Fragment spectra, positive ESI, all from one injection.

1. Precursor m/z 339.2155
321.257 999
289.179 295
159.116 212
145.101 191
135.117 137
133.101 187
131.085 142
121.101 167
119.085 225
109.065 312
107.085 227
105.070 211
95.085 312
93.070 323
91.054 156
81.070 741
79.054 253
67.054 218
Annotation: Ion formula C19H31O5+; adduct and structure open. Observed at 2.9 min.
Fragment ions: 67.054: C5H7+; 79.054: C6H7+; 81.070: C6H9+; 91.054: C7H7+; 93.070: C7H9+; 95.085: C7H11+; 105.070: C8H9+; 107.085: C8H11+; 109.065: C7H9O+; 119.085: C9H11+; 121.101: C9H13+; 131.085: C10H11+; 133.101: C10H13+; 135.117: C10H15+; 145.101: C11H13+ loss of C8H18O5; 159.116: C12H15+ loss of C7H16O5; 289.179: C18H25O3+ loss of CH6O2

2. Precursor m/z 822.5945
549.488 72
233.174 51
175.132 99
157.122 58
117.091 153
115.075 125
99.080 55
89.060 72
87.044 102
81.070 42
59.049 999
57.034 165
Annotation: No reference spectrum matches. No formula scored well. Fragments with one fitting formula: 157.122 C9H17O2+, 117.091 C6H13O2+, 115.075 C6H11O2+, 99.080 C6H11O+, 89.060 C4H9O2+, 87.044 C4H7O2+, 59.049 C3H7O+, 57.034 C3H5O+. Observed at 4.1 min.

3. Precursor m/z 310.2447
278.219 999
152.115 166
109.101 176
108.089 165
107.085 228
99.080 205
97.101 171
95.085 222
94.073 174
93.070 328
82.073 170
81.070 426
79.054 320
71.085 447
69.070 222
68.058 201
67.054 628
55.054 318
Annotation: Tentative composition C19H33O3+. What was isolated is the M+1 isotope of that ion. Observed at 3.0 min.

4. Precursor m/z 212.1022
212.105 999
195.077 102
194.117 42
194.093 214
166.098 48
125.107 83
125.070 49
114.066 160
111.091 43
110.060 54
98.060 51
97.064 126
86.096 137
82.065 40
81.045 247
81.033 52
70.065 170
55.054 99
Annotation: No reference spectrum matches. No formula scored well. Precursor loses NH3 to 195.077, CH2O2 to 166.098. Fragments with one fitting formula: 125.107 C7H13N2+, 125.070 C6H9N2O+, 114.066 C4H8N3O+, 111.091 C6H11N2+, 110.060 C6H8NO+, 98.060 C5H8NO+, 97.064 C6H9O+, 86.096 C5H12N+, 82.065 C5H8N+, 81.045 C4H5N2+, 81.033 C5H5O+, 70.065 C4H8N+, 55.054 C4H7+. Observed at 4.4 min.

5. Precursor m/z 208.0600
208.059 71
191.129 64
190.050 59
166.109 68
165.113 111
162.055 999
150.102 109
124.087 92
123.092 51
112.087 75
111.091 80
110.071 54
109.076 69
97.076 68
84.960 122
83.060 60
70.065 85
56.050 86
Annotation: Ion C10H10NO4+, likely [M+H]+ of C10H9NO4; structure open. Observed at 4.6 min.
Fragment ions: 56.050: C3H6N+ loss of C7H4O4; 162.055: C9H8NO2+ loss of CH2O2; 190.050: C10H8NO3+ loss of H2O; 208.059: C10H10NO4+ precursor

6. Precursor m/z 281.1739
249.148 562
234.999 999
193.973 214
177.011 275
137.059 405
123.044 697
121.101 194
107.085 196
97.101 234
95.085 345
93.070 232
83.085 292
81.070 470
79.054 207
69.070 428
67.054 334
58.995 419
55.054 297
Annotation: Tentative composition C16H25O4+. Observed at 2.8 min.
Fragment ions: 55.054: C4H7+; 67.054: C5H7+; 69.070: C5H9+; 79.054: C6H7+; 81.070: C6H9+; 83.085: C6H11+ loss of C10H14O4; 93.070: C7H9+ loss of C9H16O4; 95.085: C7H11+ loss of C9H14O4; 97.101: C7H13+ loss of C9H12O4; 107.085: C8H11+ loss of C8H14O4; 121.101: C9H13+ loss of C7H12O4; 123.044: C7H7O2+ loss of C9H18O2; 137.059: C8H9O2+ loss of C8H16O2; 249.148: C15H21O3+ loss of CH4O

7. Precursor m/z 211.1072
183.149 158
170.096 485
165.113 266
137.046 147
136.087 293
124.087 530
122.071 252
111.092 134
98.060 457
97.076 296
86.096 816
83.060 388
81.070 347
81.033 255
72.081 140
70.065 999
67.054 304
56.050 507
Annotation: Tentatively Aprobarbital, C=CCC1(C(C)C)C(=O)NC(=O)NC1=O (C10H14N2O3, [M+H]+). Observed at 4.4 min.
Chance of each structure for C10H14N2O3 [M+H]+: Aprobarbital, C=CCC1(C(C)C)C(=O)NC(=O)NC1=O (0.56); none of these (0.44)
Fragment ions: 56.050: C3H6N+ loss of C7H9NO3; 67.054: C5H7+ loss of C5H8N2O3; 70.065: C4H8N+ loss of C6H7NO3; 72.081: C4H10N+ loss of C6H5NO3; 81.033: C5H5O+ loss of C5H10N2O2; 81.070: C6H9+ loss of C4H6N2O3; 83.060: C4H7N2+ loss of C6H8O3; 86.096: C5H12N+ loss of C5H3NO3; 97.076: C5H9N2+ loss of C5H6O3; 98.060: C5H8NO+ loss of C5H7NO2; 111.092: C6H11N2+ loss of C4H4O3

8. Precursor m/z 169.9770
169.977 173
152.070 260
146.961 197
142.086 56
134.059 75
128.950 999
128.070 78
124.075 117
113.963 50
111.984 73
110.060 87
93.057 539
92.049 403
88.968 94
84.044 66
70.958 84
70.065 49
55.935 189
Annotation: Probably not a sample metabolite as such: iron adduct ion, FeC4H6N2O2+. Observed at 5.9 min.

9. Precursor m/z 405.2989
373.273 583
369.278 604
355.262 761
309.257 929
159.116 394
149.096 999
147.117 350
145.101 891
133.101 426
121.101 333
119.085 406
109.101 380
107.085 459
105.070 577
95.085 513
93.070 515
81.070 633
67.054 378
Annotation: Tentatively methyl (3alpha)-3-hydroxy-12-oxocholan-24-oate, COC(=O)CCC(C)C1CCC2C3CCC4CC(O)CCC4(C)C3CC(=O)C12C (C25H40O4, [M+H]+). Likely class: Steroids and steroid derivatives. Observed at 3.0 min.
Chance of each structure for C25H40O4 [M+H]+: methyl (3alpha)-3-hydroxy-12-oxocholan-24-oate, COC(=O)CCC(C)C1CCC2C3CCC4CC(O)CCC4(C)C3CC(=O)C12C (0.51); COC1CCC2(C)C(CCC3C2CC(=O)C2(C)C(C(C)CCC(=O)O)CCC32)C1 (0.09); COC(=O)CCC(C)C1CCC2C3CCC4CCCCC4(C)C3C(O)C(=O)C12C (0.08); COC(=O)CCC(C)C1CCC2C3C(=O)CC4CC(O)CCC4(C)C3CCC12C (0.04); none of these (0.28)
Fragment ions: 67.054: C5H7+; 81.070: C6H9+; 93.070: C7H9+; 95.085: C7H11+; 105.070: C8H9+; 107.085: C8H11+; 109.101: C8H13+; 119.085: C9H11+; 121.101: C9H13+; 133.101: C10H13+; 145.101: C11H13+; 147.117: C11H15+; 149.096: C10H13O+; 159.116: C12H15+; 309.257: C23H33+ loss of C2H8O4; 355.262: C24H35O2+ loss of CH6O2; 369.278: C25H37O2+ loss of 2 H2O; 373.273: C24H37O3+ loss of CH4O

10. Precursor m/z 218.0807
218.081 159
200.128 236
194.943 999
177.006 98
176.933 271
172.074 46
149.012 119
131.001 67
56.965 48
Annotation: Tentative composition C12H12NO3+. This spectrum alone may not be enough to confirm it. Much of the strong signal is not assigned to this ion. Observed at 6.9 min.

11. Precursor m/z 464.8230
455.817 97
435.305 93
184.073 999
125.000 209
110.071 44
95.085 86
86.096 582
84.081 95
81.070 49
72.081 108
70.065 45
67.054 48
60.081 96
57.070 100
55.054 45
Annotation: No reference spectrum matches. No formula scored well. Fragments with one fitting formula: 95.085 C7H11+, 86.096 C5H12N+, 84.081 C5H10N+, 72.081 C4H10N+, 60.081 C3H10N+, 57.070 C4H9+. Observed at 5.7 min.

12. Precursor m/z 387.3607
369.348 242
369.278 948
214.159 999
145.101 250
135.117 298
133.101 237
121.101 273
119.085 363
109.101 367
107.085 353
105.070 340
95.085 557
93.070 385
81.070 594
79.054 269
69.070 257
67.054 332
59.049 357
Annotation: Ion C27H47O+, likely [M+H]+ of C27H46O; structure open. Likely class: Steroids and steroid derivatives. Observed at 3.4 min.
Chance of each structure for C27H46O [M+H]+: CC(C)C=CCC(C)C1CCC2C3CCC4CC(O)CCC4(C)C3CCC12C (in silico) (0.13); CC(C)CC=CC(C)C1CCC2C(CC=C3CC(O)CCC3C)CCCC12C (0.08); CC(CC=CC(C)(C)O)C1CCC2C3CCC4CCCCC4(C)C3CCC12C (0.07); none of these (0.72)
Fragment ions: 59.049: C3H7O+; 67.054: C5H7+; 69.070: C5H9+; 79.054: C6H7+; 81.070: C6H9+; 93.070: C7H9+; 95.085: C7H11+; 105.070: C8H9+; 107.085: C8H11+; 109.101: C8H13+; 119.085: C9H11+; 121.101: C9H13+; 133.101: C10H13+; 135.117: C10H15+; 145.101: C11H13+

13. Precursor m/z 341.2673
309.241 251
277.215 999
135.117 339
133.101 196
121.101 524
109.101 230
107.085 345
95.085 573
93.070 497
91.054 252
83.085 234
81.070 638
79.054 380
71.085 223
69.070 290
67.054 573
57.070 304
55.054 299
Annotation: Ion C20H37O4+, likely [M+H]+ of C20H36O4; structure open. Likely class: Fatty Acyls. Observed at 3.1 min.
Chance of each structure for C20H36O4 [M+H]+: dimethyl (E)-octadec-9-enedioate, COC(=O)CCCCCCCC=CCCCCCCCC(=O)OC (0.43); none of these (0.57)
Fragment ions: 55.054: C4H7+; 57.070: C4H9+; 67.054: C5H7+; 69.070: C5H9+; 71.085: C5H11+; 79.054: C6H7+; 81.070: C6H9+; 83.085: C6H11+; 91.054: C7H7+; 93.070: C7H9+; 95.085: C7H11+; 107.085: C8H11+; 109.101: C8H13+; 121.101: C9H13+; 133.101: C10H13+; 135.117: C10H15+; 277.215: C18H29O2+ loss of C2H8O2; 309.241: C19H33O3+ loss of CH4O

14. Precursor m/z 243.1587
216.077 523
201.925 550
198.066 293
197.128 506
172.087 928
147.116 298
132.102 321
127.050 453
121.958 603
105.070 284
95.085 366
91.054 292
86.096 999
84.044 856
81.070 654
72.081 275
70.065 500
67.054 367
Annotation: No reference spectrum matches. No formula scored well. Fragments with one fitting formula: 172.087 C10H10N3+, 95.085 C7H11+, 86.096 C5H12N+, 81.070 C6H9+, 72.081 C4H10N+, 70.065 C4H8N+, 67.054 C5H7+. Observed at 5.9 min.

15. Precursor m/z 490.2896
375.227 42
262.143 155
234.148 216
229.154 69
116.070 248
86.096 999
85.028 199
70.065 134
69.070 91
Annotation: Ion C26H40N3O6+, likely [M+H]+ of C26H39N3O6; structure open. Likely class: Carboxylic acids and derivatives. Observed at 2.7 min.
Fragment ions: 69.070: C5H9+; 70.065: C4H8N+; 85.028: C4H5O2+; 86.096: C5H12N+; 116.070: C5H10NO2+; 229.154: C11H21N2O3+; 234.148: C14H20NO2+; 262.143: C15H20NO3+; 375.227: C21H31N2O4+ loss of C5H9NO2

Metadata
Sample origin: Mus musculus
MS platform: Q Exactive
Method: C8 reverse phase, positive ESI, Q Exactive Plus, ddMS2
Material: stomach tissue
Title: Mice GIMap Stomach Positive
MassIVE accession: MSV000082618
